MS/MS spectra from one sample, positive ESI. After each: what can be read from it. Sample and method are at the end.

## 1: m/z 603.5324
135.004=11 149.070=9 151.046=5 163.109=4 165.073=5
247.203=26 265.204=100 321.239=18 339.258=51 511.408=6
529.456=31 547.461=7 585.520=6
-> The ion is C39H71O4+. This scan alone may not settle the call. Much of the strong signal is not assigned to this ion. tR 23.3 min.

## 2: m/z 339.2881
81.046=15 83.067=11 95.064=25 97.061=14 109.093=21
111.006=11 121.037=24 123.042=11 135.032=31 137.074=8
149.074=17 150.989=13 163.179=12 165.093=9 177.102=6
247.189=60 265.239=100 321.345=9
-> Best ion formula, uncertain: C21H39O3+. This scan alone may not settle the call. Much of the strong signal is not assigned to this ion. tR 23.3 min.

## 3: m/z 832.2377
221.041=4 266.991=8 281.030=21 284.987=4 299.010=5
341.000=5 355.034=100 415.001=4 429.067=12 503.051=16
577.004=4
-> Reads as siloxane background ion. This scan alone may not settle the call. tR 23.4 min.

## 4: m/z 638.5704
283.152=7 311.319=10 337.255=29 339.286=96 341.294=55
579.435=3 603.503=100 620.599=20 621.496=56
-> The ion is C39H76NO5+. Much of the strong signal is not assigned to this ion. tR 23.4 min.

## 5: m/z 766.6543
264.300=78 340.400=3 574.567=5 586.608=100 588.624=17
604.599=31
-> The ion is C46H88NO7+. This scan alone may not settle the call. tR 23.5 min.

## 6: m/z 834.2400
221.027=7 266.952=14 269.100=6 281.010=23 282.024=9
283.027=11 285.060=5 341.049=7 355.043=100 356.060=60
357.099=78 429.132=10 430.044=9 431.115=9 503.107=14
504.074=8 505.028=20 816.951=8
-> Reads as siloxane background ion. This scan alone may not settle the call. tR 23.5 min.

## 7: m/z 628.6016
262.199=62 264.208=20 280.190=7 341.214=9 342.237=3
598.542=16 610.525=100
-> The ion is C42H78NO2+. This scan alone may not settle the call. Much of the strong signal is not assigned to this ion. tR 23.6 min.

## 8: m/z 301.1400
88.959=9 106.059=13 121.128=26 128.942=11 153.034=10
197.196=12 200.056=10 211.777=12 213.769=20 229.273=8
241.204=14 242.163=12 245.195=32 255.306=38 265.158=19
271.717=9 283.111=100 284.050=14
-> The ion is C16H22NaO4+. This ion alone may not settle the call. Much of the strong signal is not assigned to this ion. tR 23.6 min.

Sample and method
Organism: Homo sapiens
Mass spectrometer: LTQ Velos ETD
Preparation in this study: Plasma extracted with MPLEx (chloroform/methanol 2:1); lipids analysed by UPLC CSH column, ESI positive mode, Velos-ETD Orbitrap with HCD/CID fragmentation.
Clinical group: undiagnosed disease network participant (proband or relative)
Material: blood plasma
Method: LC-MS/MS lipidomics, positive mode
Dataset: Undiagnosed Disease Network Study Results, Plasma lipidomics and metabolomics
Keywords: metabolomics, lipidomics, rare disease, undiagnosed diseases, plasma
